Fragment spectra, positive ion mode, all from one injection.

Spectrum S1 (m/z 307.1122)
abundant, above 33% of base peak: 132.0656 [C5H10NO3+] 160.0603 [C6H10NO4+] 174.0760 [C7H12NO4+] | less abundant, 8-33%: 86.0600 [C4H8NO+] 88.0392 [C3H6NO2+] 102.0549 [C4H8NO2+] 114.0550 [C5H8NO2+] 128.0707 [C6H10NO2+] 146.0811 [C6H12NO3+] 307.1133 [C11H19N2O8+ (precursor)] | low abundance, below 8%: 74.0608 [C3H8NO+] 133.0706 161.0641 175.0791
C11H19N2O8+; most likely C11H18N2O8 as [M+H]+. No structure assigned. tR 0.4 min.

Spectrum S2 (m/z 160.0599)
abundant, above 33% of base peak: 72.0810 [C4H10N+ loss of C2O4] 86.0600 [C4H8NO+ loss of C2H2O3] 129.0658 132.0656 [C5H10NO3+ loss of CO] | less abundant, 8-33%: 60.0448 [C2H6NO+] 74.0602 [C3H8NO+ loss of C3H2O3] 84.0808 84.9597 88.0393 [C3H6NO2+ loss of C3H4O2] 102.0549 [C4H8NO2+ loss of C2H2O2] 114.0549 [C5H8NO2+ loss of CH2O2] 116.0705 [C5H10NO2+ loss of CO2] 118.0651 160.0622 [C6H10NO4+ (precursor)]
Ion formula probably C6H10NO4+. tR 0.4 min.
Ranked candidates for C6H11NO5 [M+H-H2O]+: 0.15 N-(2-hydroxyethyl)iminodiacetic acid, O=C(O)CN(CCO)CC(=O)O | 0.85 not listed

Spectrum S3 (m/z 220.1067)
abundant, above 33% of base peak: 95.0602 [C5H7N2+] 175.0865 [C10H11N2O+ loss of CH3NO] 176.1182 [C10H14N3+ loss of CO2] | less abundant, 8-33%: 82.0652 [C5H8N+] 90.0549 [C3H8NO2+] 90.9766 94.0650 [C6H8N+] 132.0824 158.0599 [C10H8NO+ loss of CH6N2O] 173.0400 176.0376 177.1217 | low abundance, below 8%: 130.0666 157.0769 [C10H9N2+ loss of CH5NO2]
C11H14N3O2+; most likely C11H13N3O2 as [M+H]+. No structure assigned. tR 0.5 min.

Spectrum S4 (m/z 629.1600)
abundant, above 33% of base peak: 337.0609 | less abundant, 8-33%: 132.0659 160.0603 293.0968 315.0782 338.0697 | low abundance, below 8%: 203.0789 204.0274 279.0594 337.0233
Fragments with one fitting formula: 132.0659 C5H10NO3+. Formula candidates: C29H29N2O14+ 0.09. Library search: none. tR 0.5 min.

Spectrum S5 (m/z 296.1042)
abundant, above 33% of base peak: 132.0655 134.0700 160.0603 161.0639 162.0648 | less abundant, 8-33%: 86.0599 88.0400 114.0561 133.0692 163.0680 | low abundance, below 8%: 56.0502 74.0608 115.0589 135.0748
Fragments with one fitting formula: 132.0655 C5H10NO3+, 114.0561 C5H8NO2+, 88.0400 C3H6NO2+, 86.0599 C4H8NO+, 74.0608 C3H8NO+. No confident formula. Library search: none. tR 0.5 min.

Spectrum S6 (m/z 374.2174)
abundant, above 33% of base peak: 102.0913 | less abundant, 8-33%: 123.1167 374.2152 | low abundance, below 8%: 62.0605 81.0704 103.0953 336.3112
Formula candidates: C18H32NO7+ 0.62. Under C18H32NO7+: assigned ions: 123.1167 C9H15+, 81.0704 C6H9+. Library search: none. tR 1.8 min.

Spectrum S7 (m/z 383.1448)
abundant, above 33% of base peak: 91.0541 [C7H7+] 160.0603 [C6H10NO4+] 250.1067 [C13H16NO4+] | less abundant, 8-33%: 92.0573 102.0912 [C5H12NO+] 132.0655 [C5H10NO3+] 383.1440 [C17H23N2O8+ (precursor)] | low abundance, below 8%: 86.0607 88.0400 114.0561 [C5H8NO2+] 116.0719 133.0704 161.0636 251.1100
Tentatively O=C(O)CN(CCN(CC(=O)O)CC(=O)OCc1ccccc1)CC(=O)O (C17H22N2O8, [M+H]+). Likely class: Carboxylic acids and derivatives. tR 2.1 min.
Ranked candidates for C17H22N2O8 [M+H]+: 0.63 O=C(O)CN(CCN(CC(=O)O)CC(=O)OCc1ccccc1)CC(=O)O | 0.37 not listed

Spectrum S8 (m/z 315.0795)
abundant, above 33% of base peak: 315.0781 [C10H16N2NaO8+ (precursor)] | less abundant, 8-33%: 102.0919 [C5H12NO+] 106.0655 [C7H8N+] 123.1177 182.0442 [C8H8NO4+] 232.9275 250.9428 | low abundance, below 8%: 81.0701 [C6H9+] 84.0450 [C4H6NO+] 84.9603 145.0505 [C6H9O4+] 202.1084 [C9H16NO4+] 206.0551 268.0986
Ion formula probably C10H16N2NaO8+. Likely class: Carboxylic acids and derivatives. A better scan would help confirm this. tR 2.5 min.

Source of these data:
Organism: Homo sapiens
Instrument: Q Exactive
Preparation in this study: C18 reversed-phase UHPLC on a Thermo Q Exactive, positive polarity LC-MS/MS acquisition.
Method: C18 RP-UHPLC, positive mode, Q Exactive
Material: blood plasma
Project: ONR HumanStudy
Repository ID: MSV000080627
